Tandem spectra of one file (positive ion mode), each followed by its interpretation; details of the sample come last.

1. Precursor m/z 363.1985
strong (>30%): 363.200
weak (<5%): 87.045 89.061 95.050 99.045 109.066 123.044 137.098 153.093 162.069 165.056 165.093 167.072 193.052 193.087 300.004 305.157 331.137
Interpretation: Best ion formula, uncertain: C15H32NaO8+. This ion alone may not settle the call. tR 2.1 min.

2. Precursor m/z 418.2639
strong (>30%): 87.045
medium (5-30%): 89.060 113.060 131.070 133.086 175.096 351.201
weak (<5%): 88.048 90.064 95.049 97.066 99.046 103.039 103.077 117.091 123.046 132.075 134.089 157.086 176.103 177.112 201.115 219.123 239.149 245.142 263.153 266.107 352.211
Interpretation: Tentatively COC(O)COCCOCCOCCOCCOCCOCCOCCO or a related isomer (C17H36O10, [M+NH4]+). (p = 0.51). tR 2.1 min.
Structure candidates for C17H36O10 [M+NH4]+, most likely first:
- COC(O)COCCOCCOCCOCCOCCOCCOCCO, p=0.17
- not listed, p=0.83
Peak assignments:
- m/z 351.201 C16H31O8+ (CH9NO2 lost)
- m/z 219.123 C10H19O5+
- m/z 175.096 C8H15O4+
- m/z 157.086 C8H13O3+
- m/z 131.070 C6H11O3+
- m/z 113.060 C6H9O2+
- m/z 89.060 C4H9O2+
- m/z 87.045 C4H7O2+

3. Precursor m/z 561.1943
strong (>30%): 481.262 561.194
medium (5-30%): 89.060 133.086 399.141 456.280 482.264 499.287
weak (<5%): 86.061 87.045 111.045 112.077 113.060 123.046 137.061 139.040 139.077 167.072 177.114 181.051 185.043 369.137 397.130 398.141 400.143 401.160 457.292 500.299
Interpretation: C26H34NaO12+; most likely C26H34O12 as [M+Na]+. No structure assigned. tR 2.1 min.

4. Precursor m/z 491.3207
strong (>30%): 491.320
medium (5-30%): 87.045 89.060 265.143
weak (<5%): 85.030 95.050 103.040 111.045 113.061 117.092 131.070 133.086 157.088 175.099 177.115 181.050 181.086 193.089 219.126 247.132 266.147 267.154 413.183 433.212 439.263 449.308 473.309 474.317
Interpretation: C24H44N4NaO5+; most likely C24H44N4O5 as [M+Na]+. No structure assigned. This ion alone may not settle the call. (p = 0.73). tR 2.1 min.
Peak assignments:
- m/z 491.320 C24H44N4NaO5+ (precursor)
- m/z 473.309 C24H42N4NaO4+ (H2O lost)
- m/z 266.147 C11H21N3NaO3+
- m/z 247.132 C15H19O3+
- m/z 181.086 C10H13O3+
- m/z 181.050 C9H9O4+
- m/z 131.070 C6H11O3+
- m/z 87.045 C4H7O2+

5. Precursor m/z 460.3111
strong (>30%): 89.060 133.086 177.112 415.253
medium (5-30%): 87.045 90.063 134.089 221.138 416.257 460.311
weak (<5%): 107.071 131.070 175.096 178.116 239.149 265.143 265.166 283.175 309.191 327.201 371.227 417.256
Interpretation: [M+NH4]+ of C20H42O10; best candidate, uncertain: PEG-10EO, CCOCCOCCOCCOCCOCCOCCOCCOCCOCCO. (p = 0.55). tR 2.1 min.
Structure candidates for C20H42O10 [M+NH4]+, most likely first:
- PEG-10EO, CCOCCOCCOCCOCCOCCOCCOCCOCCOCCO, p=0.55
- not listed, p=0.45
Peak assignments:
- m/z 460.311 C20H46NO10+ (precursor)
- m/z 415.253 C18H39O10+ (C2H7N lost)
- m/z 221.138 C10H21O5+
- m/z 177.112 C8H17O4+
- m/z 89.060 C4H9O2+
- m/z 87.045 C4H7O2+

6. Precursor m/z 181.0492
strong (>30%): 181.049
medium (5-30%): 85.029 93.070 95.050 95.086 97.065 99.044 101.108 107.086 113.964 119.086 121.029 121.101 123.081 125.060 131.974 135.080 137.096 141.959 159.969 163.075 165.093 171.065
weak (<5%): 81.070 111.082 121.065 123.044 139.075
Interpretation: Ion formula C9H9O4+; adduct and structure open. May be an in-source fragment. tR 2.2 min.

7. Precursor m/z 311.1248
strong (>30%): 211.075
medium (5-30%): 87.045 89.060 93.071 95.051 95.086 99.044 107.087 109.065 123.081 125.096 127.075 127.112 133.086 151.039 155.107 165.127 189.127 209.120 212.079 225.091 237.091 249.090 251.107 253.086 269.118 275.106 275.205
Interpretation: Fragments with one fitting formula: 165.127 C11H17O+, 127.112 C8H15O+, 127.075 C7H11O2+, 125.096 C8H13O+, 123.081 C8H11O+, 109.065 C7H9O+, 99.044 C5H7O2+, 95.086 C7H11+, 89.060 C4H9O2+, 87.045 C4H7O2+. Formula candidates: C17H20NaO4+, score 0.08. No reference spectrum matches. tR 2.2 min.

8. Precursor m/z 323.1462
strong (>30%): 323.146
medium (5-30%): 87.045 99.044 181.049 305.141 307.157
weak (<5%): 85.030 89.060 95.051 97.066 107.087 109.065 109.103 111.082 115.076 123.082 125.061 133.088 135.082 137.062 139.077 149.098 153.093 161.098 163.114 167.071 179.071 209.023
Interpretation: Fragments with one fitting formula: 167.071 C9H11O3+, 115.076 C6H11O2+, 109.065 C7H9O+, 99.044 C5H7O2+, 89.060 C4H9O2+, 87.045 C4H7O2+. Formula: undetermined. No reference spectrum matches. tR 2.2 min.

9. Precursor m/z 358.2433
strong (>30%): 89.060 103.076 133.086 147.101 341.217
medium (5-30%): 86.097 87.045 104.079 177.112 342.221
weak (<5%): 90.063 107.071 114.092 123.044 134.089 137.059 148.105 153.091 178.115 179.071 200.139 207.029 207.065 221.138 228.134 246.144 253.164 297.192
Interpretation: [M+NH4]+ of C15H32O8, probably COCCOCCOCCOCCOCCOCCOCCO. (p = 0.75). tR 2.2 min.
Structure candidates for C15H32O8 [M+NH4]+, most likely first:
- COCCOCCOCCOCCOCCOCCOCCO, p=0.75
- not listed, p=0.25
Peak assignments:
- m/z 341.217 C15H33O8+ (NH3 lost)
- m/z 177.112 C8H17O4+
- m/z 147.101 C7H15O3+ from *CCOCCOCCOC
- m/z 123.044 C7H7O2+
- m/z 103.076 C5H11O2+ from *CCOCCOC
- m/z 89.060 C4H9O2+
- m/z 87.045 C4H7O2+

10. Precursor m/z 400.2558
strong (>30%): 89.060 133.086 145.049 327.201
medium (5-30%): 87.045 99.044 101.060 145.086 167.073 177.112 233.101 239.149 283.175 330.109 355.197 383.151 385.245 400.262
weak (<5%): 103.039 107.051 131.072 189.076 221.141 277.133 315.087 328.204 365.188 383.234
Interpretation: C17H38NO9+; most likely C17H34O9 as [M+NH4]+. No structure assigned. (p = 0.82). tR 2.2 min.
Structure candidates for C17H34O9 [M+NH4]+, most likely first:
- CCOC(=O)CCOCCOCCOCCOCCOCCOCCO, p=0.24
- OCCOCCOCCOCCOCCOCCOCCOCC1CO1, p=0.11
- not listed, p=0.65
Peak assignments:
- m/z 355.197 C15H31O9+ (C2H7N lost)
- m/z 327.201 C14H31O8+ (C3H7NO lost)
- m/z 283.175 C12H27O7+
- m/z 239.149 C10H23O6+
- m/z 177.112 C8H17O4+
- m/z 145.086 C7H13O3+
- m/z 145.049 C6H9O4+
- m/z 103.039 C4H7O3+
- m/z 101.060 C5H9O2+
- m/z 99.044 C5H7O2+
- m/z 89.060 C4H9O2+
- m/z 87.045 C4H7O2+

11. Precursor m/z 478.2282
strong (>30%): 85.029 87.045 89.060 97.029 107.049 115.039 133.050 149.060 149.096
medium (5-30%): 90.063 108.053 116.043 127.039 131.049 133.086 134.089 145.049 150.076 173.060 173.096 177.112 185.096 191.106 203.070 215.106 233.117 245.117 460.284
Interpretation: Tentatively CC(CCc1ccc(O)cc1)OC1OC(COC2OCC(O)(CO)C2O)C(O)C(O)C1O or a related isomer (C21H32O11, [M+NH4]+). (p = 0.63). tR 2.2 min.
Structure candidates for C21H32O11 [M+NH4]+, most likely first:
- CC(CCc1ccc(O)cc1)OC1OC(COC2OCC(O)(CO)C2O)C(O)C(O)C1O, p=0.63
- CC(CCc1ccc(O)cc1)OC1OC(COC2OC(CO)C(O)C2O)C(O)C(O)C1O, p=0.06
- CC(CCc1ccc(O)cc1)OC1OC(COC2OCC(O)C(O)C2O)C(O)C(O)C1O, p=0.03
- not listed, p=0.28
Peak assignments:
- m/z 245.117 C15H17O3+
- m/z 233.117 C14H17O3+
- m/z 215.106 C14H15O2+
- m/z 203.070 C12H11O3+
- m/z 191.106 C12H15O2+
- m/z 185.096 C13H13O+
- m/z 177.112 C8H17O4+
- m/z 173.096 C12H13O+
- m/z 173.060 C11H9O2+
- m/z 150.076 C5H12NO4+
- m/z 149.096 C10H13O+
- m/z 149.060 C9H9O2+
- m/z 145.049 C6H9O4+
- m/z 133.050 C5H9O4+
- m/z 131.049 C9H7O+
- m/z 127.039 C6H7O3+
- m/z 115.039 C5H7O3+
- m/z 107.049 C7H7O+
- m/z 97.029 C5H5O2+
- m/z 89.060 C4H9O2+
- m/z 87.045 C4H7O2+
- m/z 85.029 C4H5O2+

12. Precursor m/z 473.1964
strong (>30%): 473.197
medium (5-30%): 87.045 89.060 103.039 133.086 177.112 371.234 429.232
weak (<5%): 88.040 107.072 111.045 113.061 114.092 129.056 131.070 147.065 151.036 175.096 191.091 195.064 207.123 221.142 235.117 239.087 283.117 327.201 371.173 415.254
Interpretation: Fragments with one fitting formula: 131.070 C6H11O3+, 114.092 C6H12NO+, 103.039 C4H7O3+, 89.060 C4H9O2+, 88.040 C3H6NO2+, 87.045 C4H7O2+. Formula candidates: C17H33N2O13+, score 0.24. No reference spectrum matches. tR 2.2 min.

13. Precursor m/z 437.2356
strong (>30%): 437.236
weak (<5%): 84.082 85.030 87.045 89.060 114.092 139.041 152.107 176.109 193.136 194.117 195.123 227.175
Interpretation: Fragments with one fitting formula: 152.107 C9H14NO+, 114.092 C6H12NO+, 89.060 C4H9O2+, 87.045 C4H7O2+. Formula: undetermined. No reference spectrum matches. tR 2.2 min.

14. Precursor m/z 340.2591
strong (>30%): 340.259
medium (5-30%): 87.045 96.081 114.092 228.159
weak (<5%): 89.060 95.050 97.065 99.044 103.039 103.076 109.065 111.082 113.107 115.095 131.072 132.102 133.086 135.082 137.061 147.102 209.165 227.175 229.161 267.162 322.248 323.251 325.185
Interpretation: C18H34N3O3+; most likely C18H33N3O3 as [M+H]+. No structure assigned. (p = 0.81). tR 2.2 min.
Structure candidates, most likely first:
- O=C1CCCCCNC(=O)CCCCCNC(=O)CCCCCN1 as [M+H]+, p=0.37
- 6-[6-(6-aminohexanoylamino)hexanoylamino]hexanoic acid, NCCCCCC(=O)NCCCCCC(=O)NCCCCCC(=O)O as [M+H-H2O]+, p=0.08
- not listed, p=0.55
Peak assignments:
- m/z 340.259 C18H34N3O3+ (precursor)
- m/z 322.248 C18H32N3O2+ (H2O lost)
- m/z 228.159 C12H22NO3+
- m/z 227.175 C12H23N2O2+
- m/z 209.165 C12H21N2O+
- m/z 132.102 C6H14NO2+
- m/z 114.092 C6H12NO+
- m/z 113.107 C6H13N2+
- m/z 109.065 C7H9O+
- m/z 103.076 C5H11O2+
- m/z 103.039 C4H7O3+
- m/z 99.044 C5H7O2+
- m/z 97.065 C6H9O+
- m/z 96.081 C6H10N+
- m/z 87.045 C4H7O2+

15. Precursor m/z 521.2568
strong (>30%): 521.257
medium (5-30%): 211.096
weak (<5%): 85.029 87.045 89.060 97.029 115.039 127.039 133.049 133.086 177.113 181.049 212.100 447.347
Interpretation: C22H42NaO12+; most likely C22H42O12 as [M+Na]+. No structure assigned. This ion alone may not settle the call. (p = 0.76). tR 2.2 min.
Peak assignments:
- m/z 521.257 C22H42NaO12+ (precursor)
- m/z 211.096 C11H15O4+
- m/z 177.113 C8H17O4+
- m/z 97.029 C5H5O2+
- m/z 89.060 C4H9O2+
- m/z 87.045 C4H7O2+
- m/z 85.029 C4H5O2+

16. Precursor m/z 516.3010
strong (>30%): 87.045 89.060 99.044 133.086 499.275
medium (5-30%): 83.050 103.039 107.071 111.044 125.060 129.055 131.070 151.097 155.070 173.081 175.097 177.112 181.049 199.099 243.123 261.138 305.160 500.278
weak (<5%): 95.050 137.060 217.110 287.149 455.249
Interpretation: Best ion formula, uncertain: C22H46NO12+. (p = 0.69). tR 2.2 min.
Structure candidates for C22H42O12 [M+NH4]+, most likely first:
- OCCOCCOCCOCCOC1COC2C(OCCOCCOCCOCCO)COC12, p=0.28
- O=C(CCCCC(=O)OCCOCCOCCOCCO)OCCOCCOCCOCCO, p=0.06
- OCCOCCOCCOCCOCCOC1COC2C(OCCOCCOCCO)COC12 (in silico), p=0.03
- not listed, p=0.63
Peak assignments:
- m/z 499.275 C22H43O12+ (NH3 lost)
- m/z 455.249 C20H39O11+ (C2H7NO lost)
- m/z 243.123 C12H19O5+
- m/z 181.049 C9H9O4+
- m/z 177.112 C8H17O4+
- m/z 175.097 C8H15O4+
- m/z 173.081 C8H13O4+
- m/z 155.070 C8H11O3+
- m/z 151.097 C6H15O4+
- m/z 137.060 C8H9O2+
- m/z 131.070 C6H11O3+
- m/z 129.055 C6H9O3+
- m/z 125.060 C7H9O2+
- m/z 111.044 C6H7O2+
- m/z 107.071 C4H11O3+
- m/z 103.039 C4H7O3+
- m/z 99.044 C5H7O2+
- m/z 95.050 C6H7O+
- m/z 89.060 C4H9O2+
- m/z 87.045 C4H7O2+
- m/z 83.050 C5H7O+

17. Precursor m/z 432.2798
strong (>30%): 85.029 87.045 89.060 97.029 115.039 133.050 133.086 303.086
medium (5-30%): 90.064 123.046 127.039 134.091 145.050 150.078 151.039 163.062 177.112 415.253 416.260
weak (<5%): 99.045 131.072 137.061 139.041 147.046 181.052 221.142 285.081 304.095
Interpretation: [M+NH4]+ of C18H38O10; best candidate, uncertain: Nonaethylene glycol, OCCOCCOCCOCCOCCOCCOCCOCCOCCO. (p = 0.69). tR 2.2 min.
Structure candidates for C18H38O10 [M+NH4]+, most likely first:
- Nonaethylene glycol, OCCOCCOCCOCCOCCOCCOCCOCCOCCO, p=0.69
- not listed, p=0.31
Peak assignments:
- m/z 415.253 C18H39O10+ (NH3 lost)
- m/z 177.112 C8H17O4+
- m/z 151.039 C8H7O3+
- m/z 145.050 C6H9O4+
- m/z 133.050 C5H9O4+
- m/z 127.039 C6H7O3+
- m/z 115.039 C5H7O3+
- m/z 97.029 C5H5O2+
- m/z 89.060 C4H9O2+
- m/z 87.045 C4H7O2+
- m/z 85.029 C4H5O2+

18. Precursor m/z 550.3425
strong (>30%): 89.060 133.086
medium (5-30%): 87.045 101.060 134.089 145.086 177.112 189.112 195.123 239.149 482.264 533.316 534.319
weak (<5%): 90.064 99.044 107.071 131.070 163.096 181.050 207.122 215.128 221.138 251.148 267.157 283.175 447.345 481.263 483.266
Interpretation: Tentatively OCCOCCOCCOCC(COCCOCCO)(COCCOCCO)COCCOCCO or a related isomer (C23H48O13, [M+NH4]+). (p = 0.51). tR 2.2 min.
Peak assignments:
- m/z 533.316 C23H49O13+ (NH3 lost)
- m/z 239.149 C10H23O6+
- m/z 195.123 C8H19O5+
- m/z 189.112 C9H17O4+
- m/z 177.112 C8H17O4+
- m/z 145.086 C7H13O3+
- m/z 101.060 C5H9O2+
- m/z 89.060 C4H9O2+
- m/z 87.045 C4H7O2+

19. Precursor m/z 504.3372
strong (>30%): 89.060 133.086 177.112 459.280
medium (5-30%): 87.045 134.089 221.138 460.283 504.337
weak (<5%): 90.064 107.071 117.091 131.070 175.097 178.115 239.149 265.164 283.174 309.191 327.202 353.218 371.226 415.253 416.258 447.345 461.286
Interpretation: [M+NH4]+ of C22H46O11; best candidate, uncertain: CCOCCOCCOCCOCCOCCOCCOCCOCCOCCOCCO. (p = 0.64). tR 2.3 min.
Structure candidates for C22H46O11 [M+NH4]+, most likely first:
- CCOCCOCCOCCOCCOCCOCCOCCOCCOCCOCCO, p=0.64
- OCCOCCOCCOCCOCCCCOCCOCCOCCOCCOCCO, p=0.03
- not listed, p=0.33
Peak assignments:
- m/z 504.337 C22H50NO11+ (precursor)
- m/z 459.280 C20H43O11+ (C2H7N lost)
- m/z 221.138 C10H21O5+
- m/z 177.112 C8H17O4+
- m/z 89.060 C4H9O2+
- m/z 87.045 C4H7O2+

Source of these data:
Listed for the study as a whole: Homo sapiens, environmental samples
Acquired on: Orbitrap (Q-Exactive)
Study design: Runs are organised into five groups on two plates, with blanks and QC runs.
Preparation in this study: Swab samples analysed by untargeted LC-MS/MS on a Q-Exactive Orbitrap.
Run details: material: swab
Repository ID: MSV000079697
